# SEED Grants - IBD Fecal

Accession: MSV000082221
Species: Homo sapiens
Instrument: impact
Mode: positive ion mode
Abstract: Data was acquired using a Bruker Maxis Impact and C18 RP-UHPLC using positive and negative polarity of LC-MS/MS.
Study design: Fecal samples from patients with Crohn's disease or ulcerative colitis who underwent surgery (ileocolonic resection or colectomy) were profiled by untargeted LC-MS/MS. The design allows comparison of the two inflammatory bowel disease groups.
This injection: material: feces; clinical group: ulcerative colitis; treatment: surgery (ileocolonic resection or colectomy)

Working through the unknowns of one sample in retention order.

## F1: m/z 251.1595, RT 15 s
Large (> 20 %): [100.0757 [C5H10NO+] 101.0603 [C5H9O2+] 142.0860 [C7H12NO2+] 150.0914 [C9H12NO+] 168.1015 [C9H14NO2+ (loss of CH9NO3)] 186.1118 [C9H16NO3+ (loss of CH7NO2)] 196.0965 214.1074 232.1186]
Medium (5–20 %): [84.0810 [C5H10N+] 97.0288 [C5H5O2+] 98.0598 [C5H8NO+] 112.0763 [C6H10NO+] 124.0764 [C7H10NO+] 126.0905 [C7H12NO+] 131.0577 136.0752 [C8H10NO+] 154.0870 [C8H12NO2+ (loss of C2H11NO3)] 178.0861 198.1120 [C10H16NO3+ (loss of 2 H2O + NH3)] 216.1228 [C10H18NO4+ (loss of H2O + NH3)] 233.1214]
C10H23N2O5+; most likely C10H22N2O5 as [M+H]+. No structure assigned. This scan alone may not settle the call.
Chance of each structure for C10H22N2O5 [M+H]+: NCCCCNCC(=O)C(O)C(O)C(O)CO (in silico) (0.07); NCCCCNCC1(O)OCC(O)C(O)C1O (in silico) (0.05); NCCCCNC(C=O)C(O)C(O)C(O)CO (in silico) (0.03); none of these (0.85)

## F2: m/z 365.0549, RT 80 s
Large (> 20 %): [165.0551 [C9H9O3+] 184.0040 185.0117 305.0343 [C12H9N4O4S+ (loss of C2H4O2)]]
Medium (5–20 %): [123.0438 [C7H7O2+] 151.0256 [C5H3N4O2+] 155.0171 164.0473 [C9H8O3+•] 186.0153 197.0249 [C7H7N3O2S+•] 272.0547 293.0345 [C11H9N4O4S+ (loss of C3H4O2)] 306.0381 307.0324 319.0479 329.0342 [C14H9N4O4S+ (loss of 2 H2O)] 347.0419 365.0519 [precursor]]
Small (≤ 5 %): [141.0000 [C6H5O2S+] 163.0387 [C9H7O3+] 167.0162 262.0275]
C14H13N4O6S+; most likely C14H12N4O6S as [M+H]+. No structure assigned.

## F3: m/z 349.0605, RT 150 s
Large (> 20 %): [169.0182 [C5H5N4OS+] 256.0595 289.0394 [C12H9N4O3S+ (loss of C2H4O2)]]
Medium (5–20 %): [135.0446 [C8H7O2+] 165.0538 [C9H9O3+] 168.0118 [C7H6NO2S+] 290.0421 303.0548 [C13H11N4O3S+ (loss of CH2O2)] 331.0494 [C14H11N4O4S+ (loss of H2O)]]
Small (≤ 5 %): [123.0433 163.0378 164.0484 257.0664 277.0423 291.0349 349.0574 [precursor]]
C14H13N4O5S+; most likely C14H12N4O5S as [M+H]+. No structure assigned.

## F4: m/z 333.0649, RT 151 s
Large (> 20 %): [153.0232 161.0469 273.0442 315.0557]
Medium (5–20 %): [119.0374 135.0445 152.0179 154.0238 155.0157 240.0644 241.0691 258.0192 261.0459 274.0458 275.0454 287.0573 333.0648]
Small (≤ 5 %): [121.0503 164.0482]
Neutral losses: C2H4O2 to 273.0442. Candidate ion formulas, none certain: C14H13N4O4S+ 0.26. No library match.
